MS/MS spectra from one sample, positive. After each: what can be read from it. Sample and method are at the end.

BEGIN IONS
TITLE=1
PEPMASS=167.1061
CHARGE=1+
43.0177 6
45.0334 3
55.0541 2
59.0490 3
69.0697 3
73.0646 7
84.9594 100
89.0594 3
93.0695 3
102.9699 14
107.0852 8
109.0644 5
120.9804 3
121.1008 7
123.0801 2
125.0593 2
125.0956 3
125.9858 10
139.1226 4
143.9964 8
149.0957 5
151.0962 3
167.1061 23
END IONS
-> Tentative composition C10H15O2+. Some main peaks are unassigned, so the spectrum may be mixed. It comes off at 13.7 min.

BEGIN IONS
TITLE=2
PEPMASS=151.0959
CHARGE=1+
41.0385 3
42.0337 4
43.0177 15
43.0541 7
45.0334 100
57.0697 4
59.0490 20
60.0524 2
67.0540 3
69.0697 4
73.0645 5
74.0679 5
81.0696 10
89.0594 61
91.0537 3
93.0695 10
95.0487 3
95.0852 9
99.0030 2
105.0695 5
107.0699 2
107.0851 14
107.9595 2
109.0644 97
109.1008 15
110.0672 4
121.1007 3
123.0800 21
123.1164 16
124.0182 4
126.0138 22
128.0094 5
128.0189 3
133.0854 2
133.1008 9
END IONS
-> Ion formula C6H15O4+; adduct and structure open. Possibly formed in the source. It comes off at 13.7 min.

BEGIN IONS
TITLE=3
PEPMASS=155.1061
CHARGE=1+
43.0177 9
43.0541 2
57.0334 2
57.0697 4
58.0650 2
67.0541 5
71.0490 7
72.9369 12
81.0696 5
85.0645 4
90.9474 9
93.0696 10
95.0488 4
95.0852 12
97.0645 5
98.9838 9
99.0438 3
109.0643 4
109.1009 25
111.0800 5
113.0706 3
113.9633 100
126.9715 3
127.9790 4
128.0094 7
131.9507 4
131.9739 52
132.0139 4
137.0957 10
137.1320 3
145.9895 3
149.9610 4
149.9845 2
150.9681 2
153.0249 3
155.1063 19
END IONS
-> Likely formula C9H14O2 ([M+H]+, ion C9H15O2+). Some main peaks are unassigned, so the spectrum may be mixed. It comes off at 13.7 min.

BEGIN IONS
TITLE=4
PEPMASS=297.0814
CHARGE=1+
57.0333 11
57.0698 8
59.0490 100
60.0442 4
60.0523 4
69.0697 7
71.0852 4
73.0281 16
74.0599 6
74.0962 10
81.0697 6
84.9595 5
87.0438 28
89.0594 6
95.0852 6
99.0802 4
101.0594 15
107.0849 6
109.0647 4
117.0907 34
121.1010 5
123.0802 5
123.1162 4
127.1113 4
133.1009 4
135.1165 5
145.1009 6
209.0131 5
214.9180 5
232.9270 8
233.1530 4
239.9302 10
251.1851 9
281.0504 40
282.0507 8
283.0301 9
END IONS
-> Fragments with one fitting formula: 101.0594 C5H9O2+, 95.0852 C7H11+, 89.0594 C4H9O2+, 87.0438 C4H7O2+, 81.0697 C6H9+, 74.0962 C4H12N+, 74.0599 C3H8NO+, 73.0281 C3H5O2+, 69.0697 C5H9+, 59.0490 C3H7O+, 57.0698 C4H9+, 57.0333 C3H5O+. It comes off at 13.7 min.

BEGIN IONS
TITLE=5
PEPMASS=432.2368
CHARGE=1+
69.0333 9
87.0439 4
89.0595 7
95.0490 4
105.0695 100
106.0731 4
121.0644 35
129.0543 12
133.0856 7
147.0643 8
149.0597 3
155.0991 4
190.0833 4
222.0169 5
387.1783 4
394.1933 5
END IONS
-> Tentative composition C24H34NO6+. It comes off at 13.7 min.
Annotated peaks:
- 387.1783: C22H27O6+ (loss of C2H7N)
- 147.0643: C6H11O4+
- 129.0543: C6H9O3+
- 121.0644: C8H9O+
- 105.0695: C8H9+
- 87.0439: C4H7O2+
- 69.0333: C4H5O+

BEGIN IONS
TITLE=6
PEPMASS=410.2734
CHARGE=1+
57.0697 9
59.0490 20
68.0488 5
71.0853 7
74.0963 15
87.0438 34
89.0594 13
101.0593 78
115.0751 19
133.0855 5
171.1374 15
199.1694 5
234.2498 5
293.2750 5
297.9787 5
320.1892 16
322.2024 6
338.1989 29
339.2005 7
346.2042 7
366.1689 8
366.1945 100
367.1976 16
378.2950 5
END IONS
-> Tentative composition C19H40NO8+. This spectrum alone may not be enough to confirm it. It comes off at 13.7 min.
Annotated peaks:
- 199.1694: C12H23O2+
- 171.1374: C10H19O2+
- 115.0751: C6H11O2+
- 101.0593: C5H9O2+
- 89.0594: C4H9O2+
- 87.0438: C4H7O2+
- 71.0853: C5H11+
- 59.0490: C3H7O+
- 57.0697: C4H9+

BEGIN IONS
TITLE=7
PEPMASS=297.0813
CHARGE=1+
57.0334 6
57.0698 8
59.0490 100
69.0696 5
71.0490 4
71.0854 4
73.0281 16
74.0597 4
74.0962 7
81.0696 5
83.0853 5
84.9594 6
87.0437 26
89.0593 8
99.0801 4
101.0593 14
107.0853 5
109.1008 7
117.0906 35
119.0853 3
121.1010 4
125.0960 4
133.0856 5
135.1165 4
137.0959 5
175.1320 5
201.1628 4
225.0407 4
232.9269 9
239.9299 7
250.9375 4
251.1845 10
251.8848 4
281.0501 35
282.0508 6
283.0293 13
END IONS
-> Fragments with one fitting formula: 101.0593 C5H9O2+, 89.0593 C4H9O2+, 87.0437 C4H7O2+, 83.0853 C6H11+, 81.0696 C6H9+, 74.0962 C4H12N+, 73.0281 C3H5O2+, 69.0696 C5H9+, 59.0490 C3H7O+, 57.0698 C4H9+, 57.0334 C3H5O+. It comes off at 13.7 min.

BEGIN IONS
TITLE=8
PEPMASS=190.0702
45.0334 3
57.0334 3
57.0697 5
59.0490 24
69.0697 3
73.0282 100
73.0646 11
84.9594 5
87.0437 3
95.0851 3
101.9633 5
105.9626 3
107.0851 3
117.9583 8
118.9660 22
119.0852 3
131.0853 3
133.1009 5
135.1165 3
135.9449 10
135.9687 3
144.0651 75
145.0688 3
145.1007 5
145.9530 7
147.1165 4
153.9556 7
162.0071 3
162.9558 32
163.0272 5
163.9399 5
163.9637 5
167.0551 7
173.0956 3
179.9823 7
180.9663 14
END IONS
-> Likely formula C7H11NO5 ([M+H]+, ion C7H12NO5+). It comes off at 13.7 min.
Annotated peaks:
- 144.0651: C6H10NO3+ (loss of CH2O2)
- 73.0646: C4H9O+
- 73.0282: C3H5O2+
- 59.0490: C3H7O+
- 57.0697: C4H9+

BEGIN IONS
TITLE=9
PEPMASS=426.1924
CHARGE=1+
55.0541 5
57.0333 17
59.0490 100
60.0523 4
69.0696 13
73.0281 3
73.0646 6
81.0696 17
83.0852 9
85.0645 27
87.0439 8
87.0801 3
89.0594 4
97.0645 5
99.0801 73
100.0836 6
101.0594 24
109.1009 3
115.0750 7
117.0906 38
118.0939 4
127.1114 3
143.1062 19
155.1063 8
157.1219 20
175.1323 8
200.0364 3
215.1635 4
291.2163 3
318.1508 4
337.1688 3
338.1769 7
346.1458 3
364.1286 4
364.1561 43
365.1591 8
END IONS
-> Candidate ion formulas, none certain: C21H32NO6S+ (94% of fragment height); C24H29ClN3O2+ (91% of fragment height). If C21H32NO6S+: fragments: 364.1561 C19H26NO4S+, 338.1769 C18H28NO3S+, 175.1323 C9H19O3+, 157.1219 C9H17O2+, 155.1063 C9H15O2+, 143.1062 C8H15O2+, 117.0906 C6H13O2+, 115.0750 C6H11O2+, 101.0594 C5H9O2+, 99.0801 C6H11O+, 97.0645 C6H9O+, 87.0439 C4H7O2+, 85.0645 C5H9O+, 83.0852 C6H11+, 81.0696 C6H9+, 73.0646 C4H9O+, 69.0696 C5H9+, 59.0490 C3H7O+, 57.0333 C3H5O+, 55.0541 C4H7+. It comes off at 13.7 min.

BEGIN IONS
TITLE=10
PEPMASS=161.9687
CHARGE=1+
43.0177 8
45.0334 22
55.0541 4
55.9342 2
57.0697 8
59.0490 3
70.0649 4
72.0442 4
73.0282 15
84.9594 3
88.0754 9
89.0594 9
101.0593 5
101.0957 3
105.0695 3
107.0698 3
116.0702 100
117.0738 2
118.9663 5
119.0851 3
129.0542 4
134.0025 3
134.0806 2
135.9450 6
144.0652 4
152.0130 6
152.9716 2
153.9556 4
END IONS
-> Unknown. It comes off at 13.7 min.

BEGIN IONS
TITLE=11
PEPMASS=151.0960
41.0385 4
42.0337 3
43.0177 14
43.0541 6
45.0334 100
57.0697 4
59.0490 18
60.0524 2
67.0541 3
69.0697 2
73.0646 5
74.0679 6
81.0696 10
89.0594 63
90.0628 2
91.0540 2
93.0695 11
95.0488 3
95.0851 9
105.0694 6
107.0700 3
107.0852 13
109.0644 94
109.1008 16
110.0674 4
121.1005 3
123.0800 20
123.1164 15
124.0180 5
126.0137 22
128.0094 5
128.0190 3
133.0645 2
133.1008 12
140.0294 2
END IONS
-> Ion formula C6H15O4+; adduct and structure open. Possibly formed in the source. It comes off at 13.7 min.

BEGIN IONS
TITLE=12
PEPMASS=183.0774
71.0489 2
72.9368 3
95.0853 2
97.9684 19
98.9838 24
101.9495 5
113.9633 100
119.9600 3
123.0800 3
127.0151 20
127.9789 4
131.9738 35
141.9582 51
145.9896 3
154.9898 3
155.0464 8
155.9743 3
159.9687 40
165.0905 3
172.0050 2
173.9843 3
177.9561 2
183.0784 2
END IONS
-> Tentative composition C6H16O4P+. Some main peaks are unassigned, so the spectrum may be mixed. It comes off at 13.8 min.

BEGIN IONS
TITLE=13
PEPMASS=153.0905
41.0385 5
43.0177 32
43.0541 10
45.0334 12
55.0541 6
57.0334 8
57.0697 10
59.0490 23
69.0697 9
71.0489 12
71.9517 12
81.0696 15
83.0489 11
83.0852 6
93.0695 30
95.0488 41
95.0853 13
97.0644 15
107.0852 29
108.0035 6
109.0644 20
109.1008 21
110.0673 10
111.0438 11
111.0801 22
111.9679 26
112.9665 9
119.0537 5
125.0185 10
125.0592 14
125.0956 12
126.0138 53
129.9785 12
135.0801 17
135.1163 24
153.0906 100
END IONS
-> Likely formula C9H12O2 ([M+H]+, ion C9H13O2+). It comes off at 13.8 min.
Annotated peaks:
- 153.0906: C9H13O2+ (precursor)
- 135.0801: C9H11O+ (loss of H2O)
- 125.0956: C8H13O+ (loss of CO)
- 125.0592: C7H9O2+ (loss of C2H4)
- 111.0801: C7H11O+ (loss of C2H2O)
- 111.0438: C6H7O2+ (loss of C3H6)
- 109.1008: C8H13+ (loss of CO2)
- 109.0644: C7H9O+ (loss of C2H4O)
- 107.0852: C8H11+ (loss of CH2O2)
- 97.0644: C6H9O+ (loss of C3H4O)
- 95.0853: C7H11+ (loss of C2H2O2)
- 95.0488: C6H7O+ (loss of C3H6O)
- 93.0695: C7H9+ (loss of C2H4O2)
- 83.0852: C6H11+ (loss of C3H2O2)
- 83.0489: C5H7O+ (loss of C4H6O)
- 81.0696: C6H9+ (loss of C3H4O2)
- 71.0489: C4H7O+ (loss of C5H6O)
- 69.0697: C5H9+ (loss of C4H4O2)
- 59.0490: C3H7O+ (loss of C6H6O)
- 57.0697: C4H9+ (loss of C5H4O2)
- 57.0334: C3H5O+ (loss of C6H8O)
- 55.0541: C4H7+ (loss of C5H6O2)
- 45.0334: C2H5O+
- 43.0541: C3H7+
- 43.0177: C2H3O+
- 41.0385: C3H5+

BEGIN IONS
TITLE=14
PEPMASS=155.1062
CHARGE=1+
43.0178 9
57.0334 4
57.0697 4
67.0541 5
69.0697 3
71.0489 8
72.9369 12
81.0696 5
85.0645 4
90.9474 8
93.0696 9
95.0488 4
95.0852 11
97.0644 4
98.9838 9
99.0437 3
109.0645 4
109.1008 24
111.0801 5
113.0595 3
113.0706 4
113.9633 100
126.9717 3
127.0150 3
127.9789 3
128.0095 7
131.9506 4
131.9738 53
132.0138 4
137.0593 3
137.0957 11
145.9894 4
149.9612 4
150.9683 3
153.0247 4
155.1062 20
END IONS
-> Likely formula C9H14O2 ([M+H]+, ion C9H15O2+). Some main peaks are unassigned, so the spectrum may be mixed. It comes off at 13.8 min.

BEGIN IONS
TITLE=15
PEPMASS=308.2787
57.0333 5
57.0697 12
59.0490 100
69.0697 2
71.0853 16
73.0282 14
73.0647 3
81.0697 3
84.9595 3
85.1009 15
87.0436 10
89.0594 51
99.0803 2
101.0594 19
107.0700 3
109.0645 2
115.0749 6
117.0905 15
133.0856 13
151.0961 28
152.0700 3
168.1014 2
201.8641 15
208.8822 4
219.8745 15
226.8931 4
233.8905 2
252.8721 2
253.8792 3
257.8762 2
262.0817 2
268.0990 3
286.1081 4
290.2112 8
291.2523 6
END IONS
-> Tentatively 2-[2-(2-decoxyethoxy)ethoxy]ethanol, CCCCCCCCCCOCCOCCOCCO or a related isomer (C16H34O4, [M+NH4]+). Class: Organooxygen compounds. It comes off at 13.8 min.
Ranked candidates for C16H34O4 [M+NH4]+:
- 2-[2-(2-decoxyethoxy)ethoxy]ethanol, CCCCCCCCCCOCCOCCOCCO, p=0.13
- other, p=0.87
Annotated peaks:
- 291.2523: C16H35O4+ (loss of NH3)
- 151.0961: C6H15O4+
- 117.0905: C6H13O2+
- 115.0749: C6H11O2+
- 101.0594: C5H9O2+
- 87.0436: C4H7O2+
- 85.1009: C6H13+
- 73.0282: C3H5O2+
- 71.0853: C5H11+
- 59.0490: C3H7O+
- 57.0697: C4H9+
- 57.0333: C3H5O+

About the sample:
Organism or sample type: Archangium primigenium
MS platform: Orbitrap Fusion
This injection: method: Orbitrap Fusion
Data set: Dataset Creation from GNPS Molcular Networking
Tags: Archangium
Accession: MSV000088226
